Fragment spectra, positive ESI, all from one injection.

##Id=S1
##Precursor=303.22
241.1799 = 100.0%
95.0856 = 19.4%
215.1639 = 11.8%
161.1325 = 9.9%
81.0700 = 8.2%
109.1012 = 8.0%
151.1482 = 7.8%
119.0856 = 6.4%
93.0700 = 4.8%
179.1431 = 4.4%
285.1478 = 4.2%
Fragments with one fitting formula: 109.1012 C8H13+, 95.0856 C7H11+, 81.0700 C6H9+. It comes off at 520 s.

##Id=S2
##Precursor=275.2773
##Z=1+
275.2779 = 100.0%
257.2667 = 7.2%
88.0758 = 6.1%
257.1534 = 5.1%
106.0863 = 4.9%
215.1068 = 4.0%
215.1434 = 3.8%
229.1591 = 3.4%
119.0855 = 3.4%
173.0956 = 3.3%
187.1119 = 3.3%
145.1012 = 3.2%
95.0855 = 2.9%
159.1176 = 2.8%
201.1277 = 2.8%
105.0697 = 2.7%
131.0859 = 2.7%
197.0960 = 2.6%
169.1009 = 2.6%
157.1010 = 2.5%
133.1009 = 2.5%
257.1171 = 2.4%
No confident match or formula. It comes off at 522 s.

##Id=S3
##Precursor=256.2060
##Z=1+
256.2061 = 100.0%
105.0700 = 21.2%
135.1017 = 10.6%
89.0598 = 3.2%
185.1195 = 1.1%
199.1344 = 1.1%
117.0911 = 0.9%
Fragments with one fitting formula: 105.0700 C8H9+. It comes off at 540 s.

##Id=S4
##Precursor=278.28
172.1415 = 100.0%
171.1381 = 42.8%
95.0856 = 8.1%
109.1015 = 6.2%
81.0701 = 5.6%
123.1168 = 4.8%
Unknown. It comes off at 541 s.

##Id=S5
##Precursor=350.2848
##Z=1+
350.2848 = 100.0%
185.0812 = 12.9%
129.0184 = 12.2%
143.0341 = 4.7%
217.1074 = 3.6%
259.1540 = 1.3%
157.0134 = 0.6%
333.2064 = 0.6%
Fragments with one fitting formula: 143.0341 C6H7O4+, 129.0184 C5H5O4+. It comes off at 584 s.

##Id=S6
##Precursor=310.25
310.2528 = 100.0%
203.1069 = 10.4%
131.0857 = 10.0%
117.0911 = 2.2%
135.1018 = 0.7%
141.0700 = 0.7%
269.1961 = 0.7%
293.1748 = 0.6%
Fragments with one fitting formula: 131.0857 C10H11+, 117.0911 C6H13O2+. It comes off at 590 s.

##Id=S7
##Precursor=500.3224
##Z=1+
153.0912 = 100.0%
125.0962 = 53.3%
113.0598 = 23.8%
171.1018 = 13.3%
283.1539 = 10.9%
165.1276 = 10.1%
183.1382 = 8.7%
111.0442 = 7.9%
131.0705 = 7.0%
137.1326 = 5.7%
Fragments with one fitting formula: 171.1018 C9H15O3+, 125.0962 C8H13O+, 113.0598 C6H9O2+. It comes off at 609 s.

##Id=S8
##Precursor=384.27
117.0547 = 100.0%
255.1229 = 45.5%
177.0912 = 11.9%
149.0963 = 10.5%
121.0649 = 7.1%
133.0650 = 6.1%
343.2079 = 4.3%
Fragments with one fitting formula: 149.0963 C10H13O+, 121.0649 C8H9O+, 117.0547 C5H9O3+. It comes off at 648 s.

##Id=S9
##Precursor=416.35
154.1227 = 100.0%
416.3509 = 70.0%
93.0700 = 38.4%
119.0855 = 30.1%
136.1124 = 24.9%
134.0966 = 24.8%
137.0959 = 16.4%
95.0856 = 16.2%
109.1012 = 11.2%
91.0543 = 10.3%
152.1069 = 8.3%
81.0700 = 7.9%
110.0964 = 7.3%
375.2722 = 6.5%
Fragments with one fitting formula: 154.1227 C9H16NO+, 119.0855 C9H11+, 93.0700 C7H9+. It comes off at 702 s.

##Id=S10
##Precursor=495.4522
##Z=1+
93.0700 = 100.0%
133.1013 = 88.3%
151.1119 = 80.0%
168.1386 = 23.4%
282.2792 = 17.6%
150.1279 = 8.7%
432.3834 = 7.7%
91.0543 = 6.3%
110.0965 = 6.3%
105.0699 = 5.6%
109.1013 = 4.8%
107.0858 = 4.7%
Fragments with one fitting formula: 151.1119 C10H15O+, 133.1013 C10H13+, 93.0700 C7H9+. It comes off at 704 s.

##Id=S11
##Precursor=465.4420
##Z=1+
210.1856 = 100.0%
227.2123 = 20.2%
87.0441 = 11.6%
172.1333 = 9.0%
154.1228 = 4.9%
Fragments with one fitting formula: 172.1333 C9H18NO2+, 87.0441 C4H7O2+. It comes off at 715 s.

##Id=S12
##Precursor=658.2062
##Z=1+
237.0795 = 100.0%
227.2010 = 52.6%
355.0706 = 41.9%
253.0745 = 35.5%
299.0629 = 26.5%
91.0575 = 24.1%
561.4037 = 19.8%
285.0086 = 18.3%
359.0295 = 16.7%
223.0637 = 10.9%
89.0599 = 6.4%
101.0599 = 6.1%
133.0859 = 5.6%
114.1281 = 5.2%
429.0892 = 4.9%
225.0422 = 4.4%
Fragments with one fitting formula: 133.0859 C6H13O3+, 101.0599 C5H9O2+, 89.0599 C4H9O2+. It comes off at 720 s.

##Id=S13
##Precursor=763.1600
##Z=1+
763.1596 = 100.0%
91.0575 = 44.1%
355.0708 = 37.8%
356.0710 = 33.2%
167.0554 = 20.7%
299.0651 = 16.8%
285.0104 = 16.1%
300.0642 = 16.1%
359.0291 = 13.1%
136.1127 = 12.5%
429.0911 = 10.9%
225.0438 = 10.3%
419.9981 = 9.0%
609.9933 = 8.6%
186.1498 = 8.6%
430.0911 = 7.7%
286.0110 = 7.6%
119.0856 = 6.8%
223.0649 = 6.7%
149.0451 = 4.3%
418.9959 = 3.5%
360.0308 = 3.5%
Fragments with one fitting formula: 136.1127 C9H14N+, 119.0856 C9H11+. It comes off at 752 s.

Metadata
Source given for the study: environmental samples
Acquired on: Q Exactive
Material: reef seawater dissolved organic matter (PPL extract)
Extract: solid-phase extraction (PPL)
Setting: coral reef, Moorea
Dataset: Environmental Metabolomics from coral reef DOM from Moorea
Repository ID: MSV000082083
